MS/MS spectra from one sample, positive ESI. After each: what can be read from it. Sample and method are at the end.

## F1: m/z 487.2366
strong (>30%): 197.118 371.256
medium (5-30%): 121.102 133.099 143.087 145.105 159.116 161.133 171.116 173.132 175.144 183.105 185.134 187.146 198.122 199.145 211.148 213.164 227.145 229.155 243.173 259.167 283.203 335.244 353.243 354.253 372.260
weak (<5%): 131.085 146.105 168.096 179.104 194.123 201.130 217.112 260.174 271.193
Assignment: Ion formula probably C24H39O8S+. This scan alone may not settle the call. Some main peaks are unassigned, so the spectrum may be mixed. It comes off at 4.5 min.

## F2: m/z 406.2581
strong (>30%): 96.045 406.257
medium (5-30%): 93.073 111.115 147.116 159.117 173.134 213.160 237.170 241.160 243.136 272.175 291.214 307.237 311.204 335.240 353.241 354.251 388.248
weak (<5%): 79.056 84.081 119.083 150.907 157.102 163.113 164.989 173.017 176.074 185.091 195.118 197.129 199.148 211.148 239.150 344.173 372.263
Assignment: Ion formula probably C23H36NO5+. It comes off at 4.9 min.

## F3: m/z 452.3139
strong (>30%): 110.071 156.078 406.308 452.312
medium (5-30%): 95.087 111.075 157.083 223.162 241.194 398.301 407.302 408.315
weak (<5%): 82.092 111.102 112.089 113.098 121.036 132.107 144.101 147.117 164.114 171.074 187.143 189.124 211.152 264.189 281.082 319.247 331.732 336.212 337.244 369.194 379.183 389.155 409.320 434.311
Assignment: Precursor loses CH2O2 to 406.308. By mass alone: 147.117 C11H15+, 110.071 C5H8N3+. Often a marker: 110.071 (histidine immonium); isomers are possible. No confident formula. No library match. It comes off at 4.3 min.

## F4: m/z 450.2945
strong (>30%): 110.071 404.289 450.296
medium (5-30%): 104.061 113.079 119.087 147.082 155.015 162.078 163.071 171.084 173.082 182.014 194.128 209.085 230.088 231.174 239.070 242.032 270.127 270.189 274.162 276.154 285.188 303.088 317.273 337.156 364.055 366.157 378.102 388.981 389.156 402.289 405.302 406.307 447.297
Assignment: Ion formula C24H40N3O5+; adduct and structure open. This scan alone may not settle the call. It comes off at 4.2 min.

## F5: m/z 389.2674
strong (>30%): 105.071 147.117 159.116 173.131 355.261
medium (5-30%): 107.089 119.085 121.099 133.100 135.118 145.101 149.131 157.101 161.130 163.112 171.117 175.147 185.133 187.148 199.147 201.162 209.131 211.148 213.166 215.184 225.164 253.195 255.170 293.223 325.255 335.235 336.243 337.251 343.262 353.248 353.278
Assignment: Ion formula C24H37O4+; adduct and structure open. It comes off at 5.0 min.

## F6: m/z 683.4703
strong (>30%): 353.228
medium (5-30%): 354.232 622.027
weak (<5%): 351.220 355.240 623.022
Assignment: Ion formula probably C36H68NaO10+. It comes off at 4.7 min.

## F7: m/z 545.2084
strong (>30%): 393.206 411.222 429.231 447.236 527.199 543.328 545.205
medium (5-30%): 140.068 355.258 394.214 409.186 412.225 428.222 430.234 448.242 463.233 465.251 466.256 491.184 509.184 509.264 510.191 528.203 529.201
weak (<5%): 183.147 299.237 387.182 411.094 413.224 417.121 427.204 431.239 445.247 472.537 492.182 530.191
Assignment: Precursor loses H2O to 527.199, SO3 to 465.251. No confident formula. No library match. It comes off at 4.6 min.

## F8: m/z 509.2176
strong (>30%): 411.249 [C24H36NaO4+ (H2O4S lost)] 412.253
medium (5-30%): 229.162 [C13H25OS+] 267.118 355.262 [C22H36NaO2+ (C2H2O6S lost)] 413.266 [C24H38NaO4+ (O4S lost)] 429.261 [C24H38NaO5+ (SO3 lost)] 430.266
weak (<5%): 141.056 145.096 147.042 163.147 167.077 168.100 173.115 180.101 181.049 186.142 191.113 210.146 213.131 [C12H21OS+] 217.152 219.105 [C10H19O3S+] 274.145 304.016 309.181 326.140 343.176 371.296 420.117 423.237 454.302 481.266 490.388 507.244 507.299
Assignment: Likely formula C24H38O8S ([M+Na]+, ion C24H38NaO8S+). It comes off at 4.5 min.
Chance of each structure for C24H38O8S [M+Na]+: CC(CCC(=O)O)C1CCC2C3C(O)CC4CC(OS(=O)(=O)O)CCC4(C)C3CC(=O)C12C (in silico) 0.06; CC(CCC(=O)O)C1CCC2C3C(=O)CC4CC(OS(=O)(=O)O)CCC4(C)C3CC(O)C12C (in silico) 0.04; something else 0.90

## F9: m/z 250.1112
strong (>30%): 134.046 [C5H4N5+ (C6H12S lost)] 182.049 [C6H8N5S+ (C5H8 lost)]
medium (5-30%): 152.059 165.025 167.027 183.052 184.045 194.047
weak (<5%): 91.056 109.049 134.110 135.051 143.020 150.002 157.105 165.067 166.011 174.048
Assignment: Ion formula probably C11H16N5S+. This scan alone may not settle the call. It comes off at 4.5 min.
Chance of each structure for C11H15N5S [M+H]+: N-(3-methylbut-2-enyl)-2-methylsulfanyl-7H-purin-6-amine, CSc1nc(NCC=C(C)C)c2[nH]cnc2n1 0.26; something else 0.74

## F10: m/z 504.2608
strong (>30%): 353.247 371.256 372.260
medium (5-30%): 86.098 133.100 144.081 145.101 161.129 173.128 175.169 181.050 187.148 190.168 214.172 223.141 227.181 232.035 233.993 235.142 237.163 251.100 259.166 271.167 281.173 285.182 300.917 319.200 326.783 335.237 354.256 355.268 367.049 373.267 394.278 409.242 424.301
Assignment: Ion formula C24H42NO8S+; adduct and structure open. This scan alone may not settle the call. Some main peaks are unassigned, so the spectrum may be mixed. It comes off at 4.5 min.

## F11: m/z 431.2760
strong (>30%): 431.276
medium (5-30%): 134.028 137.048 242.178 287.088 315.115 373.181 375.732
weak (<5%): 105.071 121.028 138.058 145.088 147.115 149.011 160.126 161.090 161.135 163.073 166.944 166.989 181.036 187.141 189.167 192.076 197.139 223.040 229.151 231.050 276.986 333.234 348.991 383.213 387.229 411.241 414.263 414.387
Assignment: Ion formula probably C24H40NaO5+. This scan alone may not settle the call. It comes off at 5.0 min.

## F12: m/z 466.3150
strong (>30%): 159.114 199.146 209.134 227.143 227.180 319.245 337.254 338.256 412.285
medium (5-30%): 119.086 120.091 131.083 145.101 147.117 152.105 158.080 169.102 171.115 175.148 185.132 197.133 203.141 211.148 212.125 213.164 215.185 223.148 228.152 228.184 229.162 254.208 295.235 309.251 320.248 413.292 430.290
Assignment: Likely glycocholic acid, CC(CCC(=O)NCC(=O)O)C1CCC2C3C(O)CC4CC(O)CCC4(C)C3CC(O)C12C (C26H43NO6, [M+H]+). It comes off at 4.8 min.

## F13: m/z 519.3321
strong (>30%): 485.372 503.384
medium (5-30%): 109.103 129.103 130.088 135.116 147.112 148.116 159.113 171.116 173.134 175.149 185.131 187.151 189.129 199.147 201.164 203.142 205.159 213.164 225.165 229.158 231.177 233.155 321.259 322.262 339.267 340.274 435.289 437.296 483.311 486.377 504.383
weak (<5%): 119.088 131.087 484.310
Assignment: Ion formula probably C30H47O7+. This scan alone may not settle the call. Some main peaks are unassigned, so the spectrum may be mixed. It comes off at 4.8 min.

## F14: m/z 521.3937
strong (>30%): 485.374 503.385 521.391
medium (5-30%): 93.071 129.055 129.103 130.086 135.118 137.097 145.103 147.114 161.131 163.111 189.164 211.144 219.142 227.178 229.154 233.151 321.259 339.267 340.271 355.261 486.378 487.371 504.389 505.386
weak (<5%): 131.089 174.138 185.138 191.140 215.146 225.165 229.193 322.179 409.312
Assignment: Precursor loses H2O to 503.385, 2 H2O to 485.374. By mass alone: 130.086 C6H12NO2+, 129.103 C6H13N2O+, 129.055 C6H9O3+. No confident formula. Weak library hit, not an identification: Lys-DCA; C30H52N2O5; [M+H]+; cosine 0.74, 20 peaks. It comes off at 4.8 min.

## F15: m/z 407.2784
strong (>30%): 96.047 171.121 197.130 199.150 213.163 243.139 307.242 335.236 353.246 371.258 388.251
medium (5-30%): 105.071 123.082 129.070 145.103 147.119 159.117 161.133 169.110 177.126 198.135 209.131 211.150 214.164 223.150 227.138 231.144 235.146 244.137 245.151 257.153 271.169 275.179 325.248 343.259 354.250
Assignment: Ion formula C24H39O5+; adduct and structure open. This scan alone may not settle the call. It comes off at 4.9 min.

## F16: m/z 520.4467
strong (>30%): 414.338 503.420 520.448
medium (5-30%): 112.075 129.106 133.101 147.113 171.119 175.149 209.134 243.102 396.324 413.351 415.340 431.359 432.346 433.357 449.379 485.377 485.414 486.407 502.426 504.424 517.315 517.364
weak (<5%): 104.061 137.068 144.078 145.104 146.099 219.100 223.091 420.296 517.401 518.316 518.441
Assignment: Likely formula C31H57N3O3 ([M+H]+, ion C31H58N3O3+). It comes off at 4.4 min.

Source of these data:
Organism: Mus musculus
Instrument: impact
Sample metadata: method: C18 RP-UHPLC, Bruker Maxis Impact, positive ESI; extract: methanol-water (1:1); health: healthy; material: caecum tissue
Dataset: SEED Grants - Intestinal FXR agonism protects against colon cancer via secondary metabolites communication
